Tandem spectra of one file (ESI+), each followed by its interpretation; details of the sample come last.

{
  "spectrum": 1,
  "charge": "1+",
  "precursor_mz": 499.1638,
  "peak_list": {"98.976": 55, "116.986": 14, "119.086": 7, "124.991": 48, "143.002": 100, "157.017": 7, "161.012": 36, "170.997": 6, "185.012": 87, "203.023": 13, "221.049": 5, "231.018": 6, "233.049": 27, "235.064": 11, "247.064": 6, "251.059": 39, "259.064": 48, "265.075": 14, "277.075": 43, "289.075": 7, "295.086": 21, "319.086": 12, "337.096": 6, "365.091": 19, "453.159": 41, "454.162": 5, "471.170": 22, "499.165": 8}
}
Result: Losses from the precursor: CO to 471.170, CH2O2 to 453.159. Fragments with one fitting formula: 119.086 C9H11+. No formula scored well. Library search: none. Elutes at 586 s.

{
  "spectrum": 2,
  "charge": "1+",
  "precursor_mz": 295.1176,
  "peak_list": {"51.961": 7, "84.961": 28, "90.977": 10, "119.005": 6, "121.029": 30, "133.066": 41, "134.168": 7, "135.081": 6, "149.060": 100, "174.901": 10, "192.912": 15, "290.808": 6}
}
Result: Tentative composition C15H19O6+. Elutes at 587 s.
Peak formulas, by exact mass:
121.029 C7H5O2+ (C8H14O4 lost)
133.066 C9H9O+ (C6H10O5 lost)
135.081 C9H11O+ (C6H8O5 lost)
149.060 C9H9O2+ (C6H10O4 lost)

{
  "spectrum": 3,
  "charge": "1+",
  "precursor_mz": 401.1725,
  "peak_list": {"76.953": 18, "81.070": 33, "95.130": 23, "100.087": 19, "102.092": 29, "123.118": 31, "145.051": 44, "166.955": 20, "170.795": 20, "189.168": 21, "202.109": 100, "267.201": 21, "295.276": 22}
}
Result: Fragments with one fitting formula: 100.087 C4H10N3+, 81.070 C6H9+. No formula scored well. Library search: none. Elutes at 590 s.

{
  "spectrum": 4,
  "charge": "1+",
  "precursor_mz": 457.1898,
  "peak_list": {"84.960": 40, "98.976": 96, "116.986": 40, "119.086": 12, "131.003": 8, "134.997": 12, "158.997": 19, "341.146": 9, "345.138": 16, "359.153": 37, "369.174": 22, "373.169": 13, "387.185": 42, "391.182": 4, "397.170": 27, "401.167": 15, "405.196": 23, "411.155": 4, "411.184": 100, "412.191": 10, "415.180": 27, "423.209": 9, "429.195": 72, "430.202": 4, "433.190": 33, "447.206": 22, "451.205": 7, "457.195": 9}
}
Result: Reads as calcium adduct ion (CaC16H37N2O8S+). Elutes at 593 s.

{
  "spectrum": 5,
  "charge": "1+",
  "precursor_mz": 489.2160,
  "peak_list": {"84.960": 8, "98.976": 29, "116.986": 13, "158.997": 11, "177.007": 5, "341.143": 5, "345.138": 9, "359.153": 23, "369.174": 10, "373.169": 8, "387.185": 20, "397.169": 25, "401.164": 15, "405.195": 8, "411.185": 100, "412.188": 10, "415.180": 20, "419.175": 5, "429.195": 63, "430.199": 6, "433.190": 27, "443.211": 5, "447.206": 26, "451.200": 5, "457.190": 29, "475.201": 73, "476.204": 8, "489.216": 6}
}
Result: Losses from the precursor: CH4O to 457.190, C2H2O to 447.206, C2H4O2 to 429.195. No formula scored well. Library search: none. Elutes at 593 s.

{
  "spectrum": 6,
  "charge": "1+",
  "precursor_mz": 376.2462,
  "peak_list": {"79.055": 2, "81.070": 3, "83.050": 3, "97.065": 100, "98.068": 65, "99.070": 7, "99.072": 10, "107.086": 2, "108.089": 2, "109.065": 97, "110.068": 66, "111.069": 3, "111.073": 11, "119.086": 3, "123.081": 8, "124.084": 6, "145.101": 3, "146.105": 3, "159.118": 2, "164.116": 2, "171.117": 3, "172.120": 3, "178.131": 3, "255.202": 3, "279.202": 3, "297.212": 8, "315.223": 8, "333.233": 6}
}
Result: Fragments with one fitting formula: 123.081 C8H11O+, 109.065 C7H9O+, 97.065 C6H9O+. No formula scored well. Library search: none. Elutes at 595 s.

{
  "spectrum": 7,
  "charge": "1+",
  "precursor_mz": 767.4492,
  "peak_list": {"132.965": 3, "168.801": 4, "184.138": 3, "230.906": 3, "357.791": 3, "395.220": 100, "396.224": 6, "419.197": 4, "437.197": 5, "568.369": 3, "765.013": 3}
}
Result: Tentative composition C46H64NaO8+. Elutes at 598 s.
Peak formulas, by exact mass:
395.220 C23H32NaO4+
437.197 C26H29O6+

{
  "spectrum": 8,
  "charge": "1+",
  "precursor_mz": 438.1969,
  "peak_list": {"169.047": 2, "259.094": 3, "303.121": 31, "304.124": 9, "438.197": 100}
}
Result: C24H30NaO6+; most likely C24H30O6 as [M+Na]+. No structure assigned. The selected precursor is its M+1 isotope peak. Elutes at 600 s.

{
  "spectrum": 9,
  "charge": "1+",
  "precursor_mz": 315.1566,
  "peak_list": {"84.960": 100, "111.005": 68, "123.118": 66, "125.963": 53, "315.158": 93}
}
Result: Tentative composition C17H24NaO4+. Elutes at 602 s.

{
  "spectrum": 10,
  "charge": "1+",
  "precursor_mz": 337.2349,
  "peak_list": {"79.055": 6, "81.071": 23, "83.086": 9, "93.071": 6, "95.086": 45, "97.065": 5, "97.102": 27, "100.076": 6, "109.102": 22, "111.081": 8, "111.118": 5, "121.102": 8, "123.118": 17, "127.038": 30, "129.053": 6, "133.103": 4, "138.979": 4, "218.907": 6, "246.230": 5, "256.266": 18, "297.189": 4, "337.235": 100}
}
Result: Tentative composition C18H34NaO4+. This spectrum alone may not be enough to confirm it. Elutes at 603 s.
Peak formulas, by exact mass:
79.055 C6H7+
81.071 C6H9+
83.086 C6H11+
93.071 C7H9+
95.086 C7H11+
97.065 C6H9O+
97.102 C7H13+
109.102 C8H13+
111.081 C7H11O+
111.118 C8H15+
121.102 C9H13+
123.118 C9H15+
127.038 C4H8NaO3+
129.053 C4H10NaO3+
337.235 precursor

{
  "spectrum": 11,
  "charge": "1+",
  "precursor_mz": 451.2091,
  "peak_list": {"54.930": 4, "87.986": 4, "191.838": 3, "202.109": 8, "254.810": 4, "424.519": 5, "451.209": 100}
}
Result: Composition C25H32NaO6+; not identified further. Another ion of the same compound would help confirm this. Elutes at 603 s.

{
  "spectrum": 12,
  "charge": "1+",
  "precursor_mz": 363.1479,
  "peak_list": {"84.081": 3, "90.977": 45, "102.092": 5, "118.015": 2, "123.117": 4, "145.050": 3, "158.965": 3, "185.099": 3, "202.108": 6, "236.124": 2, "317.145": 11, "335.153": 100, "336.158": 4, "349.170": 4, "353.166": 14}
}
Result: Losses from the precursor: CO to 335.153. Fragments with one fitting formula: 102.092 C5H12NO+. No formula scored well. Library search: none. Elutes at 603 s.

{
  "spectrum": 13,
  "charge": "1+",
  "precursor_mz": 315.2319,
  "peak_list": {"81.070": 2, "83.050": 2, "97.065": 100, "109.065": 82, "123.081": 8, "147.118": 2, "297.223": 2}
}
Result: Likely progesterone, CC(=O)C1CCC2C3CCC4=CC(=O)CCC4(C)C3CCC12C (C21H30O2, [M+H]+). Likely class: Steroids and steroid derivatives. Elutes at 607 s.
Peak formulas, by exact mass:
97.065 C6H9O+
109.065 C7H9O+
123.081 C8H11O+ (C13H20O lost)
Candidates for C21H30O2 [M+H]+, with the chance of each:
progesterone, CC(=O)C1CCC2C3CCC4=CC(=O)CCC4(C)C3CCC12C, p=0.87
none of these, p=0.13

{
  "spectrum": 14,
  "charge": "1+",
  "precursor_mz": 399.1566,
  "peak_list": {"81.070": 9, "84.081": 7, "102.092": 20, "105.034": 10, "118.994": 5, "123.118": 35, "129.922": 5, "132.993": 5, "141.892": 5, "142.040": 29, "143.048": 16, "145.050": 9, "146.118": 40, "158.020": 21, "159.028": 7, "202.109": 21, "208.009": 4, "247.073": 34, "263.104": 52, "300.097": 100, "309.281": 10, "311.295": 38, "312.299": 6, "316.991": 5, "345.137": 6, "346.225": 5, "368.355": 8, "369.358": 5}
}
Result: Fragments with one fitting formula: 146.118 C7H16NO2+, 84.081 C5H10N+, 81.070 C6H9+. No formula scored well. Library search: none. Elutes at 607 s.

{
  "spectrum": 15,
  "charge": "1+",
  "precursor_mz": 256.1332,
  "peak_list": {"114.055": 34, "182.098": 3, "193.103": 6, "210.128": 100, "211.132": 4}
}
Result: C16H18NO2+; most likely C16H17NO2 as [M+H]+. No structure assigned. Elutes at 609 s.
Peak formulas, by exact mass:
114.055 C5H8NO2+ (C11H10 lost)
210.128 C15H16N+ (CH2O2 lost)
Candidates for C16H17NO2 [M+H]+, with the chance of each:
2-(naphthalen-1-ylmethyl)pyrrolidine-2-carboxylic acid, O=C(O)C1(Cc2cccc3ccccc23)CCCN1, p=0.29
2-(naphthalen-2-ylmethyl)pyrrolidine-2-carboxylic acid, O=C(O)C1(Cc2ccc3ccccc3c2)CCCN1, p=0.22
2-amino-2-benzyl-3-phenylpropanoic acid, NC(Cc1ccccc1)(Cc1ccccc1)C(=O)O, p=0.04
none of these, p=0.45

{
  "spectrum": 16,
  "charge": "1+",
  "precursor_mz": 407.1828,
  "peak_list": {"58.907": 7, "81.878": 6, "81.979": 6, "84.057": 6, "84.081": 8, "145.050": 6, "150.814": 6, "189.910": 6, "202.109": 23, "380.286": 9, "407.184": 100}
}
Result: Fragments with one fitting formula: 145.050 C6H9O4+, 84.081 C5H10N+. No formula scored well. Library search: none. Elutes at 616 s.

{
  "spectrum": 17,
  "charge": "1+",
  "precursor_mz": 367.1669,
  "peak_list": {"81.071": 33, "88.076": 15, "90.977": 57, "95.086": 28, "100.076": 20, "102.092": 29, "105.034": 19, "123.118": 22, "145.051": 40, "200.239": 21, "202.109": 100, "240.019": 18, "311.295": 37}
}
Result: Fragments with one fitting formula: 100.076 C5H10NO+, 95.086 C7H11+, 88.076 C4H10NO+, 81.071 C6H9+. No formula scored well. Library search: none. Elutes at 619 s.

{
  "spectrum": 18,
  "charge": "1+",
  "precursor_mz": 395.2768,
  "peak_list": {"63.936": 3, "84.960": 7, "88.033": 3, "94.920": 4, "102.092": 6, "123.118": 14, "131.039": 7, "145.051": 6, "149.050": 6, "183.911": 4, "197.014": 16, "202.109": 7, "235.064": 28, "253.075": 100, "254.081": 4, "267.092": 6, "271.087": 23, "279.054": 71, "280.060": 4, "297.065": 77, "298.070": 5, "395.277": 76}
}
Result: Fragments with one fitting formula: 145.051 C7H5N4+, 102.092 C5H12NO+. No formula scored well. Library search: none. Elutes at 619 s.

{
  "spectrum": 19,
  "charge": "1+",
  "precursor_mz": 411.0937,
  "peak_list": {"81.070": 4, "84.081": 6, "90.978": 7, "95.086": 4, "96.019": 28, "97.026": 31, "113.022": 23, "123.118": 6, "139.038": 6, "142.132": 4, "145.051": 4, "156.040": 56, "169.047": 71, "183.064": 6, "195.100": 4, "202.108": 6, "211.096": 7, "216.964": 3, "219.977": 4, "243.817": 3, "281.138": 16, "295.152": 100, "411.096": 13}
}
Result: Fragments with one fitting formula: 123.118 C9H15+, 96.019 C3H2N3O+, 84.081 C5H10N+. No formula scored well. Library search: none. Elutes at 621 s.

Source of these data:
Instrument: Thermo Fusion
Sample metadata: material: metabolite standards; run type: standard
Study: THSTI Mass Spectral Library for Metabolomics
Tags: metabolomics, standards
